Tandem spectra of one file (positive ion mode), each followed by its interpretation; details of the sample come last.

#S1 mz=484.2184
308.1862 100 C17H26NO4+
178.2271 8
Annotation?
Ion C23H34NO10+, likely [M+H]+ of C23H33NO10; structure open. This scan alone may not settle the call. CE 15.

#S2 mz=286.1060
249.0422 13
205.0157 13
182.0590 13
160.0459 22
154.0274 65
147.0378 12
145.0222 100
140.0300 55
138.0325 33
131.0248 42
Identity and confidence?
Reads as iron adduct ion (FeC7H24N3O5+). This scan alone may not settle the call. CE 30.

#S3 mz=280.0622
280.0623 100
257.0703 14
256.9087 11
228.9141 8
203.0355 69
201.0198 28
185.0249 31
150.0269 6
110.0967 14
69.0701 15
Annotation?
Fragments with one fitting formula: 110.0967 C7H12N+, 69.0701 C5H9+. No confident formula. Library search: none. CE 20.

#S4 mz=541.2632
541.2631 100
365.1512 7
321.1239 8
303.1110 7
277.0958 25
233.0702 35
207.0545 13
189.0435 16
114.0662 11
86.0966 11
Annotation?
Fragments with one fitting formula: 114.0662 C4H8N3O+, 86.0966 C5H12N+. Often a marker: 86.0966 (leucine or isoleucine immonium); isomers are possible. No confident formula. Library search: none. CE 40.

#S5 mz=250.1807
227.9261 6
227.0768 9
226.9287 13
224.9271 5
163.0950 19
162.0919 9 C10H12NO+
151.0393 4
135.1001 16
134.0966 8 C9H12N+
58.0654 100 C3H8N+
What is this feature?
Tentatively N,O-Desmethyltramadol, CN(C)CC1CCCCC1(O)c1cccc(O)c1 (C15H23NO2, [M+H]+). CE 30.
Candidates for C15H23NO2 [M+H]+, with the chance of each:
  N,O-Desmethyltramadol, CN(C)CC1CCCCC1(O)c1cccc(O)c1: 0.65
  none of these: 0.35

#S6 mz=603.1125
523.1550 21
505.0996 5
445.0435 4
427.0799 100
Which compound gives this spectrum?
Precursor loses SO3 to 523.1550, C6H8O6 to 427.0799. No confident formula. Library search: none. CE 25.

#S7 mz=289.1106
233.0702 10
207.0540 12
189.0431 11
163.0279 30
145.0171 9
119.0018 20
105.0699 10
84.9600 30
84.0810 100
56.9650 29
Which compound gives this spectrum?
Tentative composition C16H18ClN2O+. Some main peaks are unassigned, so the spectrum may be mixed. CE 50.

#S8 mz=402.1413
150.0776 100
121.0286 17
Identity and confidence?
Tentative composition C17H24NO10+. This ion alone may not settle the call. Some main peaks are unassigned, so the spectrum may be mixed. CE 60.

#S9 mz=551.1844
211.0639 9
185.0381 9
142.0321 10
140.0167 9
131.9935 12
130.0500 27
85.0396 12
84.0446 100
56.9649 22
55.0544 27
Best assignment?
Fragments with one fitting formula: 130.0500 C5H8NO3+, 85.0396 C3H5N2O+, 84.0446 C4H6NO+, 55.0544 C4H7+. Often a marker: 84.0446 (glutamate or glutamine fragment); isomers are possible. No confident formula. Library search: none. CE 80.

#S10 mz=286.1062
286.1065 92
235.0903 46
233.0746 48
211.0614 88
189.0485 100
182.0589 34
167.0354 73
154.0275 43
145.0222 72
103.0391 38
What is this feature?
Reads as iron adduct ion (FeC7H24N3O5+). This scan alone may not settle the call. CE 15.

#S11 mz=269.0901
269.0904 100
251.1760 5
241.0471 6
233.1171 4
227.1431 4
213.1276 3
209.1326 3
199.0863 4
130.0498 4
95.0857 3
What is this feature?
The ion is C13H14N2NaO3+. This ion alone may not settle the call. CE 20.

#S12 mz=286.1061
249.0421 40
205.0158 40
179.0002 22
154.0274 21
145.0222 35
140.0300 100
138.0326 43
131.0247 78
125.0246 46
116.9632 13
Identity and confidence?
Reads as iron adduct ion (FeC7H24N3O5+). This scan alone may not settle the call. CE 40.

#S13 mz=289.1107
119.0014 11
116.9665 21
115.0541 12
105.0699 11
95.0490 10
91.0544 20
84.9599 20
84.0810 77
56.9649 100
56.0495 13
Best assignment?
Fragments with one fitting formula: 115.0541 C9H7+, 105.0699 C8H9+, 95.0490 C6H7O+, 91.0544 C7H7+, 84.0810 C5H10N+, 56.0495 C3H6N+. Often a marker: 91.0544 (benzyl or tropylium), 84.0810 (lysine or pipecolate immonium); isomers are possible. No confident formula. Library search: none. CE 80.

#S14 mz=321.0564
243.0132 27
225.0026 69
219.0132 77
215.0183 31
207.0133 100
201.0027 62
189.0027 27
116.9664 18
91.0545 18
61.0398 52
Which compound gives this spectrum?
Fragments with one fitting formula: 91.0545 C7H7+. Often a marker: 91.0545 (benzyl or tropylium); isomers are possible. No confident formula. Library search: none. CE 60.

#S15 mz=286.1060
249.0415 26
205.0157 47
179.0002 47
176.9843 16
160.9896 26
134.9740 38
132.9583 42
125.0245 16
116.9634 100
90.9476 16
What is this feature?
Reads as iron adduct ion (FeC7H24N3O5+). CE 60.

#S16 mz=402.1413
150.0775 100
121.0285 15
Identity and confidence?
Tentative composition C17H24NO10+. This ion alone may not settle the call. CE 50.

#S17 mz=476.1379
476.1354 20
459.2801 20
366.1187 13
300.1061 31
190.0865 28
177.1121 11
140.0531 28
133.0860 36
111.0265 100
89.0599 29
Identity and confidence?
Precursor loses C6H8O6 to 300.1061. Formula candidates: C23H26NO8S+, score 0.79. Assuming C23H26NO8S+: peaks explained: 366.1187 C17H20NO8+, 300.1061 C17H18NO2S+, 190.0865 C11H12NO2+, 177.1121 C8H17O4+, 140.0531 C7H10NS+, 133.0860 C6H13O3+, 111.0265 C6H7S+, 89.0599 C4H9O2+. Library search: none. CE 20.

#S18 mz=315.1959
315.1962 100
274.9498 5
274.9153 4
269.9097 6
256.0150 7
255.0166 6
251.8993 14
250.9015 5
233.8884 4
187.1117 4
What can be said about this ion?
Tentative composition C20H27O3+. CE 10.

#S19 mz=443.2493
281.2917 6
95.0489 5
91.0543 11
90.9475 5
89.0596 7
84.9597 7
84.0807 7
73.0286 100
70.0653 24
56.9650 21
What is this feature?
Fragments with one fitting formula: 91.0543 C7H7+, 89.0596 C4H9O2+, 84.0807 C5H10N+, 73.0286 C3H5O2+, 70.0653 C4H8N+. Often a marker: 70.0653 (proline immonium); isomers are possible. No confident formula. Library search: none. CE 80.

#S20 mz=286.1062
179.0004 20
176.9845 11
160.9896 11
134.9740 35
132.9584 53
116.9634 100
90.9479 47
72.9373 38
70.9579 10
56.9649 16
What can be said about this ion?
Reads as iron adduct ion (FeC7H24N3O5+). This scan alone may not settle the call. CE 80.

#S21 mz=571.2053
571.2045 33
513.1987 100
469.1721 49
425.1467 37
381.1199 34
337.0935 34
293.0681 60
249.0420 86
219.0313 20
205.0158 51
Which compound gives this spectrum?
Precursor loses C6H10O4 to 425.1467. No confident formula. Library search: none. CE 40.

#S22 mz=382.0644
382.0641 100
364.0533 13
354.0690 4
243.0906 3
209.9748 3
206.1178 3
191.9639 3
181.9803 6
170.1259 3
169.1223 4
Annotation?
Precursor loses H2O to 364.0533, CO to 354.0690. Fragments with one fitting formula: 169.1223 C10H17O2+. No confident formula. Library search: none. CE 25.

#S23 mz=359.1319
359.1311 100 C14H24NaO9+ precursor
341.0670 3
336.0344 3
329.0685 2
251.0208 2
233.0105 3
201.1119 9 C10H17O4+
183.0998 20 C8H16NaO3+
165.0906 3 C10H13O2+
137.0959 3 C9H13O+
Best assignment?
Tentative composition C14H24NaO9+. CE 10.

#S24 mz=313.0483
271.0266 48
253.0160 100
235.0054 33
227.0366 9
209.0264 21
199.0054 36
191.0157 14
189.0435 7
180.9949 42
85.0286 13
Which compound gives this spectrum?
Fragments with one fitting formula: 85.0286 C4H5O2+. No confident formula. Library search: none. CE 30.

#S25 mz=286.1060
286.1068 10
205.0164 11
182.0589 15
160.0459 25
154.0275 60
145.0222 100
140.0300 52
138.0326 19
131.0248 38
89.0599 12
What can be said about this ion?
Reads as iron adduct ion (FeC7H24N3O5+). This scan alone may not settle the call. CE 25.

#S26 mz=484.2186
308.1862 100 C17H26NO4+
Best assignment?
Ion C23H34NO10+, likely [M+H]+ of C23H33NO10; structure open. This scan alone may not settle the call. CE 20.

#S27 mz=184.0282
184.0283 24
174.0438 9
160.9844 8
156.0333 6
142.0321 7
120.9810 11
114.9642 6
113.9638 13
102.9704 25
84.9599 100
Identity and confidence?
Reads as inorganic or metal-containing ion. CE 20.

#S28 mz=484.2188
308.2069 3
308.1861 100 C17H26NO4+
297.0634 3
275.1227 5
178.2269 5
141.1275 3
114.0661 6
102.0913 7 C5H12NO+
84.0807 4 C5H10N+
Best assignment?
Ion C23H34NO10+, likely [M+H]+ of C23H33NO10; structure open. This scan alone may not settle the call. CE 25.

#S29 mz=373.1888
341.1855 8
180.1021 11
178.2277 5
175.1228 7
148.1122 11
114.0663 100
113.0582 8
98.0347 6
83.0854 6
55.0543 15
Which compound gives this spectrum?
Fragments with one fitting formula: 148.1122 C10H14N+, 114.0663 C4H8N3O+, 98.0347 C3H4N3O+, 83.0854 C6H11+, 55.0543 C4H7+. No confident formula. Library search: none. CE 60.

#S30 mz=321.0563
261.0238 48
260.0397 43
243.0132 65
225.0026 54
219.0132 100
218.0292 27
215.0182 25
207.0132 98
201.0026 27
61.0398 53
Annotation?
No confident formula. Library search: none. CE 50.

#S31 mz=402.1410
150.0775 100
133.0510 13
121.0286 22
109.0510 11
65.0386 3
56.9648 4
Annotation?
Formula candidates: C18H20N5O6+, score 0.58. If right, neutral C18H19N5O6, [M+H]+. Assuming C18H20N5O6+: fragments: 150.0775 C6H8N5+, 133.0510 C6H5N4+, 121.0286 C7H5O2+, 109.0510 C4H5N4+. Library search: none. CE 80.

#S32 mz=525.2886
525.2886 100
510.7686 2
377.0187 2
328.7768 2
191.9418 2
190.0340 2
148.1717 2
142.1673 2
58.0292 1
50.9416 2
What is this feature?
The ion is C22H46NaO12+. This ion alone may not settle the call. CE 25.

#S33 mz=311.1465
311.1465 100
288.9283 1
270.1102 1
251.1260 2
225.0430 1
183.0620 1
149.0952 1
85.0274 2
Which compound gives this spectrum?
Tentative composition C14H24NaO6+. This scan alone may not settle the call. CE 20.

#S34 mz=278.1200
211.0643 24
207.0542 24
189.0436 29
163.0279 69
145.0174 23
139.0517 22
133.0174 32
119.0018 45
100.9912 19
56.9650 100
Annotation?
Reads as calcium adduct ion (CaC14H22O3+). CE 60.

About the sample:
Species named by the depositors: Homo sapiens
Project: Recurrent unidentified spectra of human urine (consensus spectra)
